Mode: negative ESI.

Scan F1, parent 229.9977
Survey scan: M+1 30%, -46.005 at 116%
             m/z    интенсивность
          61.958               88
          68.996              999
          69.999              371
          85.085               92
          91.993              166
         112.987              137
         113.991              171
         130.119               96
Best ion formula, uncertain: C4H3F6O4-. The selected precursor is its M+1 isotope peak. Confidence 0.70. RT 738 s. CE 53.

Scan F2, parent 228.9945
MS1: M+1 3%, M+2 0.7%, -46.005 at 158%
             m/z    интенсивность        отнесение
          68.996              999           CF3-
          78.959               16
         112.987              263
         182.990               72 C3HF6O2- (loss of CH2O2)
Best ion formula, uncertain: C4H3F6O4-. Confidence 0.84. RT 766 s. CE 53.

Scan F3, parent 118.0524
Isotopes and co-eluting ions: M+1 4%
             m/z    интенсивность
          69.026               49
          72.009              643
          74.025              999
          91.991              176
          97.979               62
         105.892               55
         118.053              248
Fragments with one fitting formula: 74.025 C2H4NO2-, 72.009 C2H2NO2-. Commonly read as 74.025 (glycinate), though other structures fit. No confident formula. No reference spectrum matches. RT 757 s. CE 53.

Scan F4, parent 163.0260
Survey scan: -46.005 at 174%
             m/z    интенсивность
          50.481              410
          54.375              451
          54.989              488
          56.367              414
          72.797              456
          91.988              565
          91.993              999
Best ion formula, uncertain: C6H3N4O2-. Some main peaks are unassigned, so the spectrum may be mixed. RT 760 s. CE 53.

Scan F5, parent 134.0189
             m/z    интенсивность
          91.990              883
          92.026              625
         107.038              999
Best ion formula, uncertain: C5HN4O-. The selected precursor is its M+1 isotope peak. The spectrum may be mixed. RT 751 s. CE 53.

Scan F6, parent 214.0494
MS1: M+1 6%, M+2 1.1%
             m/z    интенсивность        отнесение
          78.960              999 O3P- metaphosphate
         140.013               77
         152.997               21
         214.049               62 C5H13NO6P- precursor
Likely glycerol-3-phosphoethanolamine, NCCOP(=O)(O)OCC(O)CO (C5H14NO6P, [M-H]-). Class: Glycerophospholipids. Confidence 0.77. RT 760 s. CE 53.
Possible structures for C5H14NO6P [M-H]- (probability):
- 0.77 glycerol-3-phosphoethanolamine, NCCOP(=O)(O)OCC(O)CO
- 0.03 NCCOP(=O)(O)OC(CO)CO (in silico)
- 0.20 other

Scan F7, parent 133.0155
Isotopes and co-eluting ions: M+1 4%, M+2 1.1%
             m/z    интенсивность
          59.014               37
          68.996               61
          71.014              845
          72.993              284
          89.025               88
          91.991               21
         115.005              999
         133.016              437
Best ion formula, uncertain: C5HN4O-. This scan alone may not settle the call. RT 766 s. CE 53.

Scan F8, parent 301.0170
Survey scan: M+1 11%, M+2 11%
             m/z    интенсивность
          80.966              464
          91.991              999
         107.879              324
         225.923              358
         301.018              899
Reads as inorganic or metal-containing ion. Confidence 0.65. RT 763 s. CE 53.

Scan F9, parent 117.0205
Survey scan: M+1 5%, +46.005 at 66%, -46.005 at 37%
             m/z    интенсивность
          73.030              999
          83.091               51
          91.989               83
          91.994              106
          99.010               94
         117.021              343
Best ion formula, uncertain: C5HN4-. Another ion of the same compound would help confirm this. RT 741 s. CE 53.

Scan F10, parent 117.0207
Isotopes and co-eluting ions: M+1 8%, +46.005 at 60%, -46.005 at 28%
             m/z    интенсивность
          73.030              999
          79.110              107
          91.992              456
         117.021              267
The ion is C5HN4-. Another ion of the same compound would help confirm this. RT 767 s. CE 53.

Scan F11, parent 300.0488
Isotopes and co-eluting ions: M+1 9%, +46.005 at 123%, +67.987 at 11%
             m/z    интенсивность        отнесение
          78.959              999           O3P-
          91.049               49
         209.187               51
         269.268               57
Likely formula C8H16NO9P ([M-H]-, ion C8H15NO9P-). Confidence 0.85. RT 751 s. CE 53.
Possible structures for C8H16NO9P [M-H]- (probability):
- 0.34 N-Acetyl-glucosamine 1-phosphate, CC(=O)NC1C(OP(=O)(O)O)OC(CO)C(O)C1O
- 0.66 other

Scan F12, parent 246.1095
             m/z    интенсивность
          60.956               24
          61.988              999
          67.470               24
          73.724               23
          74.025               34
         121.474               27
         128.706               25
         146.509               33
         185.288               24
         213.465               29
The ion is C9H16N3O5-. Confidence 0.97. The spectrum may be mixed. RT 767 s. CE 53.

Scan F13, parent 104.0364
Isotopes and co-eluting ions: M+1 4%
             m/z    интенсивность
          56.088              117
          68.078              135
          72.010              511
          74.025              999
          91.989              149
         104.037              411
Mass differences fit CH2O to 74.025, CH4O to 72.010. Fragments with one fitting formula: 74.025 C2H4NO2-, 72.010 C2H2NO2-. Commonly read as 74.025 (glycinate), though other structures fit. No confident formula. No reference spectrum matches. RT 767 s. CE 53.

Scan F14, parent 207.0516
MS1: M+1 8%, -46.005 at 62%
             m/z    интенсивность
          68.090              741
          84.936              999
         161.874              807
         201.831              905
Best ion formula, uncertain: C7H11O7-. This scan alone may not settle the call. Some main peaks are unassigned, so the spectrum may be mixed. RT 738 s. CE 53.

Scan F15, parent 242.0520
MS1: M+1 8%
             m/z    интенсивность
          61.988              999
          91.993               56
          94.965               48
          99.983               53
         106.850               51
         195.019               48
Mass differences fit C6H12O6 to 61.988. Ranked ion formulas (unconfirmed): C6H12NO9-, score 0.24. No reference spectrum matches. RT 741 s. CE 53.

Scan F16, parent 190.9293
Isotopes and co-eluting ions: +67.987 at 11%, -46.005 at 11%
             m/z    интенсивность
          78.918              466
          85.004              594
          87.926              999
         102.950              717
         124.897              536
Reads as inorganic or metal-containing ion. Confidence 0.65. RT 734 s. CE 53.

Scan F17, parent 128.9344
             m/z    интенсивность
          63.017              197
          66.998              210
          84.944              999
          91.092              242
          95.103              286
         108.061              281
Reads as inorganic or metal-containing ion. This scan alone may not settle the call. Confidence 0.78. The spectrum may be mixed. RT 754 s. CE 53.

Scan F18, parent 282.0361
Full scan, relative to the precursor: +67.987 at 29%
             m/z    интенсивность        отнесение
          58.047               27
          59.954               29
          62.924               28
          78.959              999 O3P- metaphosphate
          91.992               32
          96.970               29
         105.121               27
         140.013               62
         214.049               74 C5H13NO6P- (loss of CHNaO2)
Likely glycerol-3-phosphoethanolamine, NCCOP(=O)(O)OCC(O)CO (C5H14NO6P, [M-H+HCOONa]-). Another ion of the same compound would help confirm this. Confidence 0.71. RT 760 s. CE 53.

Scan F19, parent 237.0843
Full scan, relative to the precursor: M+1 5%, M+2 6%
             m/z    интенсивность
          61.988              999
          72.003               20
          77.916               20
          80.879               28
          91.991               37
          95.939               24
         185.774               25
Ranked ion formulas (unconfirmed): C6H13N4O6-, score 0.26. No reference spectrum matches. RT 754 s. CE 53.

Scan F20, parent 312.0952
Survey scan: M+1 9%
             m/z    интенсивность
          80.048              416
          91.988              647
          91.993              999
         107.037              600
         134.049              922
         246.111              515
Best ion formula, uncertain: C11H14N5O6-. The call may need more than this one scan. Some main peaks are unassigned, so the spectrum may be mixed. RT 757 s. CE 53.

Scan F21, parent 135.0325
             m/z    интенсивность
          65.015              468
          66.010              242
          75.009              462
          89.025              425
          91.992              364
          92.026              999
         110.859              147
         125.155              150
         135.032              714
Mass differences fit HNCO to 92.026. No confident formula. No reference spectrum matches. The spectrum may be mixed. RT 735 s. CE 53.

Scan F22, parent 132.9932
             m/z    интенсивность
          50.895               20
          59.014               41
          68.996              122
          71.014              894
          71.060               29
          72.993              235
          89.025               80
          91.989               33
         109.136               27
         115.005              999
Fragments with one fitting formula: 71.014 C3H3O2-. No confident formula. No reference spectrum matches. The spectrum may be mixed. RT 748 s. CE 53.

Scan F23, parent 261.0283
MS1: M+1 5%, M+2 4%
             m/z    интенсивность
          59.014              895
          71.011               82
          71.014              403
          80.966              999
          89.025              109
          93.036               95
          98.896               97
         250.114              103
Mass differences fit C6H12O6 to 80.966. Ranked ion formulas (unconfirmed): C6H13O9S-, score 0.84. Top candidate: [M-H]- of C6H14O9S. If C6H13O9S-: main product ions: 89.025 C3H5O3-, 80.966 HO3S-, 71.014 C3H3O2-, 59.014 C2H3O2-. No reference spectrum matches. RT 766 s. CE 53.

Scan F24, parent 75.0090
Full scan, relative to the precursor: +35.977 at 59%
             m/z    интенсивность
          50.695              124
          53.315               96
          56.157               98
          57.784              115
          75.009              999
The ion is C2H3O3-. May be an in-source fragment. RT 732 s. CE 53.

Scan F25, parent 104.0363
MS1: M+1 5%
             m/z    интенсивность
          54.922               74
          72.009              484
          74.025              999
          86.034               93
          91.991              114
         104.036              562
Mass differences fit CH2O to 74.025, CH4O to 72.009. Fragments with one fitting formula: 74.025 C2H4NO2-, 72.009 C2H2NO2-. Commonly read as 74.025 (glycinate), though other structures fit. No confident formula. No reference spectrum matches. RT 741 s. CE 53.

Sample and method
Source: Mus musculus
Mass spectrometer: Thermo Q Exactive Orbitrap
Sample: material: duodenum intestinal content; time: 4 h after injection; treatment: intracerebroventricular leptin; dose: 3 µg per mouse; chromatography: HILIC; Merck SeQuant ZIC-HILIC (150 x 2.1 mm, 5 µm); treatment group: Leptin
Data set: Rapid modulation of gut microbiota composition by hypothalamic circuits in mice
